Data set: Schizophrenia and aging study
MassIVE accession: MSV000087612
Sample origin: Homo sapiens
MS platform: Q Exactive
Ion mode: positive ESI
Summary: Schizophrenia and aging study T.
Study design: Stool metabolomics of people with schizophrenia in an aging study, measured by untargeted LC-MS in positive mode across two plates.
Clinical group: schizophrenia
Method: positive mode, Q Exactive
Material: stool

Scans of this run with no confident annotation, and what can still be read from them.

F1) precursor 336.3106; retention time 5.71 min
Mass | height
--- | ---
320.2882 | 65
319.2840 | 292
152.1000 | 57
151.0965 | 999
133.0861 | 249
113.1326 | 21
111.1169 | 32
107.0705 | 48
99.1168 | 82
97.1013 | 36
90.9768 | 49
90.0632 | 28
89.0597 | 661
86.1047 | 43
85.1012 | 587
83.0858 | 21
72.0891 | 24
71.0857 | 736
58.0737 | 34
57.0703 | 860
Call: Precursor loses NH3 to 319.2840. [M+NH4]+ of C18H38O4; probably Triethylene Glycol Monododecyl Ether, CCCCCCCCCCCCOCCOCCOCCO or a near isomer. Class: Organooxygen compounds. Confidence 0.78.
Structure candidates for C18H38O4 [M+NH4]+, most likely first: Triethylene Glycol Monododecyl Ether, CCCCCCCCCCCCOCCOCCOCCO: 0.78; 2-[2-[2-(10-methylundecoxy)ethoxy]ethoxy]ethanol, CC(C)CCCCCCCCCOCCOCCOCCO: 0.03; none of these: 0.19

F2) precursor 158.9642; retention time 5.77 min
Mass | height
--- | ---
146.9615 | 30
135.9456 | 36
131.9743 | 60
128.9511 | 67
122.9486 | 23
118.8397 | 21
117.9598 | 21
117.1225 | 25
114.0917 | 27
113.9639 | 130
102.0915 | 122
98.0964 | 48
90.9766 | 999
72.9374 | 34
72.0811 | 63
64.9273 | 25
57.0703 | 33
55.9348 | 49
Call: Reads as inorganic or metal-containing ion. Confidence 0.80.

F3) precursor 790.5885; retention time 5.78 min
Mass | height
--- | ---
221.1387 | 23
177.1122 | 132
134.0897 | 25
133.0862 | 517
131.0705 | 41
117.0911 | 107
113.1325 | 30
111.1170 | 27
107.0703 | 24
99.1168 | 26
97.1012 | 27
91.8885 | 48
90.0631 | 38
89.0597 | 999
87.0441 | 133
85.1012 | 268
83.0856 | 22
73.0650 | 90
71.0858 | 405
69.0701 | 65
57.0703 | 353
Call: Ion C39H84NO14+, likely [M+NH4]+ of C39H80O14; structure open. Class: Organooxygen compounds. Confidence 0.90.
Structure candidates for C39H80O14 [M+NH4]+, most likely first: CCCCCCCCCCCCCOCCOCCOCCOCCOCCOCCOCCOCCOCCOCCOCCOCCOCCO: 0.26; CC(C)CCCCCCCCCCOCCOCCOCCOCCOCCOCCOCCOCCOCCOCCOCCOCCOCCO: 0.05; none of these: 0.69

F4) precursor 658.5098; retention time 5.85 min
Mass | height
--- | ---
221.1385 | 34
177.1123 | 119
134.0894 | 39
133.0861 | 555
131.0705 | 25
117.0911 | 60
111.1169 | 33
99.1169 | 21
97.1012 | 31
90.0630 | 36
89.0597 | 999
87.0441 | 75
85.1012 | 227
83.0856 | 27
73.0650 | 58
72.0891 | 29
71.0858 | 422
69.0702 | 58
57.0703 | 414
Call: [M+NH4]+ of C33H68O11; a weak lead is C13-Alcohol-10-ethoxylate, CCCCCCCCCCCCCOCCOCCOCCOCCOCCOCCOCCOCCOCCOCCO or something close to it. Class: Organooxygen compounds. Confidence 0.52.
Structure candidates for C33H68O11 [M+NH4]+, most likely first: C13-Alcohol-10-ethoxylate, CCCCCCCCCCCCCOCCOCCOCCOCCOCCOCCOCCOCCOCCOCCO: 0.38; CC(C)CCCCCCCCCCOCCOCCOCCOCCOCCOCCOCCOCCOCCOCCO: 0.04; none of these: 0.58

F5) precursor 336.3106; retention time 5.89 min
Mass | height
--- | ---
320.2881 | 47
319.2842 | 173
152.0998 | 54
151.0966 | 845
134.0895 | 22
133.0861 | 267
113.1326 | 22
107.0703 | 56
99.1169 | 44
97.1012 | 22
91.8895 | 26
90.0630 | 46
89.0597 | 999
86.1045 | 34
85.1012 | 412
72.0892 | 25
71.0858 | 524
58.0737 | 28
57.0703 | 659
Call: Precursor loses NH3 to 319.2842. [M+NH4]+ of C18H38O4; probably Triethylene Glycol Monododecyl Ether, CCCCCCCCCCCCOCCOCCOCCO or a near isomer. Class: Organooxygen compounds. Confidence 0.79.
Structure candidates for C18H38O4 [M+NH4]+, most likely first: Triethylene Glycol Monododecyl Ether, CCCCCCCCCCCCOCCOCCOCCO: 0.79; 2-[2-[2-(10-methylundecoxy)ethoxy]ethoxy]ethanol, CC(C)CCCCCCCCCOCCOCCOCCO: 0.03; none of these: 0.18

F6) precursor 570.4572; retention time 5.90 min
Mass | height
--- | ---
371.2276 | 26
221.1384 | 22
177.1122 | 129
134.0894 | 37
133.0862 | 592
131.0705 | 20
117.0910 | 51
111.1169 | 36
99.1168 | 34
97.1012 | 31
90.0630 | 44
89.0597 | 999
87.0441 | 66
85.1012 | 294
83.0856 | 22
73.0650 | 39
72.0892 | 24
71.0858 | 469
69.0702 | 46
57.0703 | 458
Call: [M+NH4]+ of C29H60O9; a weak lead is CCCCCCCCCCCCCOCCOCCOCCOCCOCCOCCOCCOCCO or something close to it. Class: Organooxygen compounds. Confidence 0.52.
Structure candidates for C29H60O9 [M+NH4]+, most likely first: CCCCCCCCCCCCCOCCOCCOCCOCCOCCOCCOCCOCCO: 0.41; CC(C)CCCCCCCCCCOCCOCCOCCOCCOCCOCCOCCOCCO: 0.10; none of these: 0.49

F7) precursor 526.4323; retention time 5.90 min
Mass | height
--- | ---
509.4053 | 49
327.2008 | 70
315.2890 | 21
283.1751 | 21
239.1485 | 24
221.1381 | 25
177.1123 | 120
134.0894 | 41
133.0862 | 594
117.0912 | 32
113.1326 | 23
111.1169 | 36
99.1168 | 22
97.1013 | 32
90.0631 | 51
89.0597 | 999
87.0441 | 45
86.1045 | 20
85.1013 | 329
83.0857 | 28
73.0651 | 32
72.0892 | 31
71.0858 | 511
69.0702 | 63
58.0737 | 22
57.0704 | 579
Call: [M+NH4]+ of C27H56O8; a weak lead is CCCCCCCCCCCCCOCCOCCOCCOCCOCCOCCOCCO or something close to it. Confidence 0.69.
Structure candidates for C27H56O8 [M+NH4]+, most likely first: CCCCCCCCCCCCCOCCOCCOCCOCCOCCOCCOCCO: 0.69; CC(C)CCCCCCCCCCOCCOCCOCCOCCOCCOCCOCCO: 0.04; none of these: 0.27

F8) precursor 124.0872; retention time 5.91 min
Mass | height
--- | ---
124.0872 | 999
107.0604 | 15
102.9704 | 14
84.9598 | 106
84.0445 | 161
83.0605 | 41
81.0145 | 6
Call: Best ion formula, uncertain: C6H10N3+.

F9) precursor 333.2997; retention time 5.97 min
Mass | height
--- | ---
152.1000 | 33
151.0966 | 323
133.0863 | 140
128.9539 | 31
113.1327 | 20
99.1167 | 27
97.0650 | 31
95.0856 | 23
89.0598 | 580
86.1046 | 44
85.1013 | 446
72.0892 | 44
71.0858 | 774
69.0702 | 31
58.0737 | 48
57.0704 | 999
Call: [M+H]+ of C19H40O4; a weak lead is 2-[2-(2-tridecoxyethoxy)ethoxy]ethanol, CCCCCCCCCCCCCOCCOCCOCCO or something close to it. Class: Organooxygen compounds. Confidence 0.64.
Structure candidates for C19H40O4 [M+H]+, most likely first: 2-[2-(2-tridecoxyethoxy)ethoxy]ethanol, CCCCCCCCCCCCCOCCOCCOCCO: 0.64; 2-[2-[2-(11-methyldodecoxy)ethoxy]ethoxy]ethanol, CC(C)CCCCCCCCCCOCCOCCOCCO: 0.04; none of these: 0.32

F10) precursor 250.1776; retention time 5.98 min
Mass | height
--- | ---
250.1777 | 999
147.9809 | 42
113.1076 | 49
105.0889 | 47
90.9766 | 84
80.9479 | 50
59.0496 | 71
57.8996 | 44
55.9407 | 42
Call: The ion is C13H25NNaO2+. Another ion of the same compound would help confirm this.

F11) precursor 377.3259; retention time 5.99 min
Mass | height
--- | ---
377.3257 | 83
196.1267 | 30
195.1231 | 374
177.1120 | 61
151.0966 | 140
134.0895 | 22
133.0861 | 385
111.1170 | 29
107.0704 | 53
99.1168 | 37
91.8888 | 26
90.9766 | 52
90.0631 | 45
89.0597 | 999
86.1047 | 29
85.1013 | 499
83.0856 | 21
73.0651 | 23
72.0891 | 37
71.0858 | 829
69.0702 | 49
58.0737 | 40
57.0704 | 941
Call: [M+H]+ of C21H44O5; a weak lead is 2-[2-[2-(2-tridecoxyethoxy)ethoxy]ethoxy]ethanol, CCCCCCCCCCCCCOCCOCCOCCOCCO or something close to it. Confidence 0.58.
Structure candidates for C21H44O5 [M+H]+, most likely first: 2-[2-[2-(2-tridecoxyethoxy)ethoxy]ethoxy]ethanol, CCCCCCCCCCCCCOCCOCCOCCOCCO: 0.58; none of these: 0.42

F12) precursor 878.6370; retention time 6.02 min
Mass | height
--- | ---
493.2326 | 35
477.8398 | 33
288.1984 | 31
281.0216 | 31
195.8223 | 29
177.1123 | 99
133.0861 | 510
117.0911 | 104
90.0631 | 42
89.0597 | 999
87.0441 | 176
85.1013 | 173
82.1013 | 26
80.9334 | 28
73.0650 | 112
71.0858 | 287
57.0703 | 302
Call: [M+NH4]+ of C43H88O16; a weak lead is CCCCCCCCCCCCCOCCOCCOCCOCCOCCOCCOCCOCCOCCOCCOCCOCCOCCOCCOCCO or something close to it. Confidence 0.51.
Structure candidates for C43H88O16 [M+NH4]+, most likely first: CCCCCCCCCCCCCOCCOCCOCCOCCOCCOCCOCCOCCOCCOCCOCCOCCOCCOCCOCCO: 0.28; CC(C)CCCCCCCCCCOCCOCCOCCOCCOCCOCCOCCOCCOCCOCCOCCOCCOCCOCCOCCO: 0.07; none of these: 0.65

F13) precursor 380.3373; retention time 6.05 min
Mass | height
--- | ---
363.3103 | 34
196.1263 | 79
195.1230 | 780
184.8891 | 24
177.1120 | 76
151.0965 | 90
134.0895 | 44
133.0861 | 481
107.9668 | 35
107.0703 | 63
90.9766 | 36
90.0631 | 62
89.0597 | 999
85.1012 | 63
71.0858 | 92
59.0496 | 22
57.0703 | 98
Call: [M+NH4]+ of C20H42O5; a weak lead is 3,6,9,12-Tetraoxatetracosan-1-ol, CCCCCCCCCCCCOCCOCCOCCOCCO or something close to it. Class: Organooxygen compounds. Confidence 0.69.
Structure candidates for C20H42O5 [M+NH4]+, most likely first: 3,6,9,12-Tetraoxatetracosan-1-ol, CCCCCCCCCCCCOCCOCCOCCOCCO: 0.69; 2-[2-[2-(2-dodecan-2-yloxyethoxy)ethoxy]ethoxy]ethanol, CCCCCCCCCCC(C)OCCOCCOCCOCCO: 0.09; 2-[2-[2-(2-dodecan-3-yloxyethoxy)ethoxy]ethoxy]ethanol, CCCCCCCCCC(CC)OCCOCCOCCOCCO: 0.06; none of these: 0.16

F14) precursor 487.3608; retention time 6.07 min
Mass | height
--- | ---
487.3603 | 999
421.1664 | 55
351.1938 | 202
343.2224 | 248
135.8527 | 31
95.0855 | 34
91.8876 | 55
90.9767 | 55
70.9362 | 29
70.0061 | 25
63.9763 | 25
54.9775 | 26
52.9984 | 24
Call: The ion is C25H52NaO7+. Another ion of the same compound would help confirm this.

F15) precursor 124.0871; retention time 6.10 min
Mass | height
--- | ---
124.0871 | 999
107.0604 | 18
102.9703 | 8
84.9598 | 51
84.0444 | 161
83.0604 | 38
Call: Precursor loses NH3 to 107.0604. Best ion formula, uncertain: C6H10N3+.

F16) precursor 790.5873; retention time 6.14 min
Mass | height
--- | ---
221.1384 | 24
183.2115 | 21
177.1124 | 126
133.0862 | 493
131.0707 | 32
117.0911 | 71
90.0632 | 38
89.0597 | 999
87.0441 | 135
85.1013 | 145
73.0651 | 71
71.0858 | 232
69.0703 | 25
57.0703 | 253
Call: Ion C39H84NO14+, likely [M+NH4]+ of C39H80O14; structure open. Confidence 0.89.
Structure candidates for C39H80O14 [M+NH4]+, most likely first: CCCCCCCCCCCCCOCCOCCOCCOCCOCCOCCOCCOCCOCCOCCOCCOCCOCCO: 0.26; CC(C)CCCCCCCCCCOCCOCCOCCOCCOCCOCCOCCOCCOCCOCCOCCOCCOCCO: 0.05; none of these: 0.69
